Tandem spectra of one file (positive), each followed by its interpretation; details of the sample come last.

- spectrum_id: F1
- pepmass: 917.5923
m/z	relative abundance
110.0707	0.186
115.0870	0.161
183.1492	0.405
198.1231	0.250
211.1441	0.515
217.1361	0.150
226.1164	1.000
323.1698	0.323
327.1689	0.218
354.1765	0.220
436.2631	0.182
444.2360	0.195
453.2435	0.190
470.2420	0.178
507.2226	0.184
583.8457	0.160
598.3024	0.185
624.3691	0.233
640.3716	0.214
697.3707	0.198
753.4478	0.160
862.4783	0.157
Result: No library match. No confident formula. Small ions: 115.0870 C5H11N2O+, 110.0707 C5H8N3+. Commonly read as 110.0707 (histidine immonium), though other structures fit. Retention 305 s.

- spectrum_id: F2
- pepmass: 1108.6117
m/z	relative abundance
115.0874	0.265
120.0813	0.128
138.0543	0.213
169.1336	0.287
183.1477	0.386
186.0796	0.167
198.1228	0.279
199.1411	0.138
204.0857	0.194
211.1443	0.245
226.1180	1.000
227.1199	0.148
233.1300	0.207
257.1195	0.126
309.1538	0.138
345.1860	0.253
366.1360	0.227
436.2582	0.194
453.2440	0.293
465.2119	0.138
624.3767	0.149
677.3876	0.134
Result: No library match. No confident formula. Small ions: 169.1336 C9H17N2O+, 120.0813 C8H10N+. Retention 297 s.

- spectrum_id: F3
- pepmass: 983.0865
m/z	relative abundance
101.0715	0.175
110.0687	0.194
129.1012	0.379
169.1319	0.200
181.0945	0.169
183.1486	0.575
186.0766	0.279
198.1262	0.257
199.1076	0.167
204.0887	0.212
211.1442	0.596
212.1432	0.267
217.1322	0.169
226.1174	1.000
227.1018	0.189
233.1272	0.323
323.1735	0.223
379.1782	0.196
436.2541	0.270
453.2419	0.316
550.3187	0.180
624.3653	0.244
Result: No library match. No confident formula. Small ions: 101.0715 C4H9N2O+. Retention 297 s.

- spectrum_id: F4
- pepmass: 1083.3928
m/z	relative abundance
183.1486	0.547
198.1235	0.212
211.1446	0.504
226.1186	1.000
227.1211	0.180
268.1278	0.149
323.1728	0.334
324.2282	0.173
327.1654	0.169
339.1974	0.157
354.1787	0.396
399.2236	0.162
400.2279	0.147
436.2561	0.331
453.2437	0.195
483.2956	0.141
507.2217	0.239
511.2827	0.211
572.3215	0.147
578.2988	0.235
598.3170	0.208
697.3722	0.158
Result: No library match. No confident formula. Retention 312 s.

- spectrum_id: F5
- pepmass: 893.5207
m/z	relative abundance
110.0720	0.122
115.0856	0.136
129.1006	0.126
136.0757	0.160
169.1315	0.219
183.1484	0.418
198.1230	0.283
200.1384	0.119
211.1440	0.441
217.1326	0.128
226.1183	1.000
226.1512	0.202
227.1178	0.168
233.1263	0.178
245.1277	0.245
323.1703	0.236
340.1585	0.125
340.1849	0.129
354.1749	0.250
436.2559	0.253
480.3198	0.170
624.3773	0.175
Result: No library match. No confident formula. Small ions: 136.0757 C8H10NO+. Commonly read as 136.0757 (tyrosine immonium), though other structures fit. Retention 302 s.

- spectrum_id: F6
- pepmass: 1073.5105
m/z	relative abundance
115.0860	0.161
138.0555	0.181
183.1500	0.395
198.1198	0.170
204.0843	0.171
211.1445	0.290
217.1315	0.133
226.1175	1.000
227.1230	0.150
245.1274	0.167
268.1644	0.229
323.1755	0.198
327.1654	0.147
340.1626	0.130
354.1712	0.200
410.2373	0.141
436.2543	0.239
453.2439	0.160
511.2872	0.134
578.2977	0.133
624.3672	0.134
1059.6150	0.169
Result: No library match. No confident formula. Small ions: 138.0555 C7H8NO2+, 115.0860 C5H11N2O+. Retention 298 s.

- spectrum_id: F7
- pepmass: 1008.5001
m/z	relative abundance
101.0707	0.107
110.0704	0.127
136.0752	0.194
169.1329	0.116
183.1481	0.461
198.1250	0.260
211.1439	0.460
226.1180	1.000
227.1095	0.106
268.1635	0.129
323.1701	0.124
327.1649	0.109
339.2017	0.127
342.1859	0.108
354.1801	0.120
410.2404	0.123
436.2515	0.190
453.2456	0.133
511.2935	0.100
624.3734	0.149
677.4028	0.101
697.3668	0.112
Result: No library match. No confident formula. Small ions: 110.0704 C5H8N3+, 101.0707 C4H9N2O+. Retention 301 s.

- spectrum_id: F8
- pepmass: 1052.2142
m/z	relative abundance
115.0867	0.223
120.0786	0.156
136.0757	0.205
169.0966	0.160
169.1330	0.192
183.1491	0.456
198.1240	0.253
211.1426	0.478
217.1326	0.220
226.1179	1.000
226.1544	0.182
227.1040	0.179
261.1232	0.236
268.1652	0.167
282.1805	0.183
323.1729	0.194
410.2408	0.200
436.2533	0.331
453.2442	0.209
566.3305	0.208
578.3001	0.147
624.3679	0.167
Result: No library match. No confident formula. Small ions: 136.0757 C8H10NO+, 115.0867 C5H11N2O+. Commonly read as 136.0757 (tyrosine immonium), though other structures fit. Retention 304 s.

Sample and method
Species: Homo sapiens
Acquired on: maXis
Extract: methanol-water (4:1)
Clinical group: healthy
Material: breast milk
Method: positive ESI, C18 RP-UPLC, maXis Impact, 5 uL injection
